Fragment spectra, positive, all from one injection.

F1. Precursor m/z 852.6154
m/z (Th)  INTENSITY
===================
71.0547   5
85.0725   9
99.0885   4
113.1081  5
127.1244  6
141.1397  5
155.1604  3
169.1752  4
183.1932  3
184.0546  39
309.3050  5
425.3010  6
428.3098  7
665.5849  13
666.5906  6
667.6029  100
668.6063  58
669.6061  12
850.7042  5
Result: Best ion formula, uncertain: C48H87NO9P+. Estimated probability 0.52. Observed at 8.6 min.
Assigned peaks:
- 667.6029: C45H79O3+

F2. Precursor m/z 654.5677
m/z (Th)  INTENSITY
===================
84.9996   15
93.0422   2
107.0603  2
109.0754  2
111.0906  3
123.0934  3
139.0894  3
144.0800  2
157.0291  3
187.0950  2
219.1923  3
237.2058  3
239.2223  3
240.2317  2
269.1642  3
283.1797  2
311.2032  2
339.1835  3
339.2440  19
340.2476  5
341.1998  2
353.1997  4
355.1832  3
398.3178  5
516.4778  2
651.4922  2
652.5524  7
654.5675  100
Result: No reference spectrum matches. Formula: undetermined. By mass alone: 107.0603 C6H7N2+. Observed at 8.6 min.

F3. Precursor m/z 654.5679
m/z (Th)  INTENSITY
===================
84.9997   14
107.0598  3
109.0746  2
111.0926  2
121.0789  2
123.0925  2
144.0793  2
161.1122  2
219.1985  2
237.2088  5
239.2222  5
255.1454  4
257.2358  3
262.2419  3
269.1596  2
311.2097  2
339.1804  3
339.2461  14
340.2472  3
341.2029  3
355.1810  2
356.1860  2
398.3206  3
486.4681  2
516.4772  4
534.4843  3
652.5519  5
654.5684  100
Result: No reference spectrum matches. Formula: undetermined. By mass alone: 107.0598 C6H7N2+. Observed at 8.6 min.

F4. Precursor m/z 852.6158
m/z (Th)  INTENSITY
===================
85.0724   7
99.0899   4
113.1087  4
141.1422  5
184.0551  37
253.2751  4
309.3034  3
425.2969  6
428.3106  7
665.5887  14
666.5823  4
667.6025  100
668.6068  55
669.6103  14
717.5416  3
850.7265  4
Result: Best ion formula, uncertain: C48H87NO9P+. Estimated probability 0.52. Observed at 8.7 min.
Assigned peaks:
- 665.5887: C45H77O3+
- 667.6025: C45H79O3+

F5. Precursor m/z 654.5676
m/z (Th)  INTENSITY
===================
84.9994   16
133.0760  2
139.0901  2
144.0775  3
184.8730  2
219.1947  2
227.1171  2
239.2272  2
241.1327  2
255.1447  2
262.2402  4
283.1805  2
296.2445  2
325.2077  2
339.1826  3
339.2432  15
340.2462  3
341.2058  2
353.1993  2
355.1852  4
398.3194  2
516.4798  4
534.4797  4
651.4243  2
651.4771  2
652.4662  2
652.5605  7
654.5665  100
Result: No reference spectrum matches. Formula: undetermined. By mass alone: 133.0760 C8H9N2+. Observed at 8.7 min.

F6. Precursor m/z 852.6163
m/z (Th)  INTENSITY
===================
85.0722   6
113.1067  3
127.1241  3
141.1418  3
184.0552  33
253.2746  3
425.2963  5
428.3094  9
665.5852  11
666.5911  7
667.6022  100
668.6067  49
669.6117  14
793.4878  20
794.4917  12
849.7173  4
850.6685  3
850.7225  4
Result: Best ion formula, uncertain: C48H87NO9P+. Observed at 8.7 min.

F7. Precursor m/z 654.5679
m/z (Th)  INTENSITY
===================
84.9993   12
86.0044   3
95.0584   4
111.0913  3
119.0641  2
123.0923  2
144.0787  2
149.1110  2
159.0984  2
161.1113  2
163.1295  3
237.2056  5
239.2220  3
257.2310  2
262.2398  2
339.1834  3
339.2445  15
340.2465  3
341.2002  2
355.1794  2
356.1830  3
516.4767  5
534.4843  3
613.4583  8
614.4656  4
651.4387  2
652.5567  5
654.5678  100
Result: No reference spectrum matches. Formula: undetermined. By mass alone: 123.0923 C7H11N2+, 111.0913 C6H11N2+. Observed at 8.7 min.

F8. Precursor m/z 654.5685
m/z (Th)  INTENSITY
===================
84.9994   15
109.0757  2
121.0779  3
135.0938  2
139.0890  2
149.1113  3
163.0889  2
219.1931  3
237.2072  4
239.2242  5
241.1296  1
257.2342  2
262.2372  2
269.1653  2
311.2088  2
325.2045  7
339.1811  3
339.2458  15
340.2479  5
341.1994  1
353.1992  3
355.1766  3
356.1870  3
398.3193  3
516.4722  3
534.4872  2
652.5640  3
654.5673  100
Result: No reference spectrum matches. Formula: undetermined. By mass alone: 109.0757 C6H9N2+. Observed at 8.8 min.

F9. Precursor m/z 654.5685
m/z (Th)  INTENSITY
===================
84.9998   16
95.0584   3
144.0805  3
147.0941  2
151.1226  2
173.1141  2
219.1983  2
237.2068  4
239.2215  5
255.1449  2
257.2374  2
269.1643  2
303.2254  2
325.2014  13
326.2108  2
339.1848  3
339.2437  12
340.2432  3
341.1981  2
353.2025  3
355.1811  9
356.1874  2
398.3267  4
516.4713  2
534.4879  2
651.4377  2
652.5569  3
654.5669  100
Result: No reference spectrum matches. Formula: undetermined. By mass alone: 151.1226 C9H15N2+, 144.0805 C10H10N+. Observed at 8.8 min.

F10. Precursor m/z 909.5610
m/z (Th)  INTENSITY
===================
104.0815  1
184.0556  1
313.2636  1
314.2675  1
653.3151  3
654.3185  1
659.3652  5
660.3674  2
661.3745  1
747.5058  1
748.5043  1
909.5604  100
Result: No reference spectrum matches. Formula: undetermined. Losses from the precursor: C6H10O5 to 747.5058. By mass alone: 104.0815 C3H10N3O+. Observed at 8.8 min.

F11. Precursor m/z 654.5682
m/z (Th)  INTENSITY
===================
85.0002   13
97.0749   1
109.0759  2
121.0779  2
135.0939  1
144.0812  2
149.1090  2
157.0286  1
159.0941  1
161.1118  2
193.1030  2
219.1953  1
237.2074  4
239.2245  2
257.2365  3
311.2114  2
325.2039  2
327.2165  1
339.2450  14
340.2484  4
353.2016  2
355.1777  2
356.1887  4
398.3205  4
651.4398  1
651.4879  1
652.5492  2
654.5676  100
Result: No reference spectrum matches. Formula: undetermined. By mass alone: 144.0812 C10H10N+, 109.0759 C6H9N2+. Observed at 9.0 min.

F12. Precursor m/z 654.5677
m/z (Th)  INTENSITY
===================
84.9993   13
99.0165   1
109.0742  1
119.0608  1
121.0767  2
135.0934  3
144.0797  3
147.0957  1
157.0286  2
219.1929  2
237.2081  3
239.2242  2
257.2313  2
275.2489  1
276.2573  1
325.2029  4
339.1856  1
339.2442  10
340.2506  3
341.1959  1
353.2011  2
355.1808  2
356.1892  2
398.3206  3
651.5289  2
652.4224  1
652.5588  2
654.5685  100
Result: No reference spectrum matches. Formula: undetermined. By mass alone: 119.0608 C7H7N2+. Observed at 9.0 min.

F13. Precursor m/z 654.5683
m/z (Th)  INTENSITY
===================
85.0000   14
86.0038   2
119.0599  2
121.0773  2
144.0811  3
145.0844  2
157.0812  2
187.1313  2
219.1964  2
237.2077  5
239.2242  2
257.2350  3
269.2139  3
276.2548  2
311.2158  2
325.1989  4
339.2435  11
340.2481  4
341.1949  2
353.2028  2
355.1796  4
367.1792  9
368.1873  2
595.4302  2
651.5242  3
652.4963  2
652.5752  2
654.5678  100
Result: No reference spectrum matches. Formula: undetermined. By mass alone: 144.0811 C10H10N+, 119.0599 C7H7N2+. Observed at 9.1 min.

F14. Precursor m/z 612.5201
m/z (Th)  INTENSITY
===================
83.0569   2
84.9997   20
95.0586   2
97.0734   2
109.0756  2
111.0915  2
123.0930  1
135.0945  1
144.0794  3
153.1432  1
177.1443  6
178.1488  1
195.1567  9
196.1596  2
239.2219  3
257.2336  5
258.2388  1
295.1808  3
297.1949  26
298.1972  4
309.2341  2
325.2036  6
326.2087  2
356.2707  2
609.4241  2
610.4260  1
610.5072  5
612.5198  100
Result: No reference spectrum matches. Formula: undetermined. By mass alone: 111.0915 C6H11N2+, 109.0756 C6H9N2+. Observed at 9.1 min.

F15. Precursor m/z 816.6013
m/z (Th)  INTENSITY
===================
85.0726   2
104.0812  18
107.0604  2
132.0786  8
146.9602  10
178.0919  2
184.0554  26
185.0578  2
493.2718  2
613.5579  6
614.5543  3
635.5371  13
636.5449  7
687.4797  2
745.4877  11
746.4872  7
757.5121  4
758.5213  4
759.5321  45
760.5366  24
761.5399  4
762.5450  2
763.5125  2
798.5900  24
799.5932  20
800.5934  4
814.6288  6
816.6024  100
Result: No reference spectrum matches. Formula: undetermined. Losses from the precursor: H2O to 798.5900, C4H8 to 760.5366. By mass alone: 104.0812 C3H10N3O+. Observed at 9.1 min.

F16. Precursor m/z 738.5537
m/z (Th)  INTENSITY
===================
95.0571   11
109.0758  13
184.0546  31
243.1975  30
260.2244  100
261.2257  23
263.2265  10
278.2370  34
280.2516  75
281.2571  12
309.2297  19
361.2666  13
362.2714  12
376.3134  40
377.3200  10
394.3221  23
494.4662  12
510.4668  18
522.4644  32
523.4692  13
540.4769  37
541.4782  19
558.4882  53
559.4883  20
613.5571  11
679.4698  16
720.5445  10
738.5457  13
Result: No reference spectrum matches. Formula: undetermined. Losses from the precursor: C6H12O6 to 558.4882. By mass alone: 109.0758 C6H9N2+. Observed at 9.2 min.

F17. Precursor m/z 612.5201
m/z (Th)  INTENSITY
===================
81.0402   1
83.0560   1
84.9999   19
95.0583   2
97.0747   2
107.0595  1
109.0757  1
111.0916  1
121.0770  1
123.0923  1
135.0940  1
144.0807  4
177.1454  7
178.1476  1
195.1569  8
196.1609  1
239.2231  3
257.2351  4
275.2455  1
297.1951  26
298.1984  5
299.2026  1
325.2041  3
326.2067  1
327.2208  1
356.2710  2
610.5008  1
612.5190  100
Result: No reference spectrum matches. Formula: undetermined. By mass alone: 144.0807 C10H10N+, 111.0916 C6H11N2+. Observed at 9.2 min.

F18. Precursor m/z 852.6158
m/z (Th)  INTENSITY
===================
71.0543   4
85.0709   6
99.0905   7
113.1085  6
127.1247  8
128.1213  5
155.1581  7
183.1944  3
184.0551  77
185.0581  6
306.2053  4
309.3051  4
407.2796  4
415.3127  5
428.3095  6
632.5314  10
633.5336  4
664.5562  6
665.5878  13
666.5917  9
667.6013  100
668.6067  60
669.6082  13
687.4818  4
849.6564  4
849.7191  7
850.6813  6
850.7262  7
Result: Best ion formula, uncertain: C48H87NO9P+. Observed at 9.5 min.

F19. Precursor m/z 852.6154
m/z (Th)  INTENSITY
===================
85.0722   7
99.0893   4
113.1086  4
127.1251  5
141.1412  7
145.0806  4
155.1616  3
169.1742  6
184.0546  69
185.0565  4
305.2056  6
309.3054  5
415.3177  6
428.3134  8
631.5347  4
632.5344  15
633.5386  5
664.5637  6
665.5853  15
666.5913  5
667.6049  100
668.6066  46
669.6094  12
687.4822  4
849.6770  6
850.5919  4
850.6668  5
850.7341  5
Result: Best ion formula, uncertain: C48H87NO9P+. Observed at 9.5 min.

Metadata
Species: Sarcophyton glaucum
Acquired on: maXis
Sample metadata: material: soft coral tissue, dried; genotype: clade D; method: C18 reverse phase, ESI positive, maXis; extract: dichloromethane-methanol (1:1); latitude and longitude as deposited: 7.18 N, 134.36 E
Title: Sarcophyton coral samples from Palau
Tags: coral
